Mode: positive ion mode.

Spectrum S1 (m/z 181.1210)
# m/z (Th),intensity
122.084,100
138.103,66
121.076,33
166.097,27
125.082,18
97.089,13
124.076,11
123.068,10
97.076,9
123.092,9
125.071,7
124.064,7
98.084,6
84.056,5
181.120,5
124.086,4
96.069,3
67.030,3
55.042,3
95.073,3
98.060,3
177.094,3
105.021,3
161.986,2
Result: Small ions: 166.097 C8H12N3O+, 138.103 C7H12N3+, 125.082 C5H9N4+, 125.071 C6H9N2O+, 124.076 C7H10NO+, 123.092 C7H11N2+, 121.076 C7H9N2+, 84.056 C3H6N3+. Retention 0.1 min.

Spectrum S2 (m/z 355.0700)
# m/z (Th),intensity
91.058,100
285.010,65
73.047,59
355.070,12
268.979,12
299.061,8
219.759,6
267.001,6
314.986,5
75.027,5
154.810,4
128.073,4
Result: Likely siloxane background ion. Estimated probability 0.95. Retention 0.1 min.

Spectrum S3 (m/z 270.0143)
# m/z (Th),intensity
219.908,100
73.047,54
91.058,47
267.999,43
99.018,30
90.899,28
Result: Likely siloxane background ion. This scan alone may not settle the call. Estimated probability 0.93. Retention 0.1 min.

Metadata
Acquired on: Q Exactive HF
Preparation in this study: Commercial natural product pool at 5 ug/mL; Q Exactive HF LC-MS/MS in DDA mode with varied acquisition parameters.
Run details: material: commercial natural products pool; dose: 5 ug/mL; method: DDA, dynamic exclusion on
Data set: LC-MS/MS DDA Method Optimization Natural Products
Tags: Natural compounds, Parameters, DDA
Accession: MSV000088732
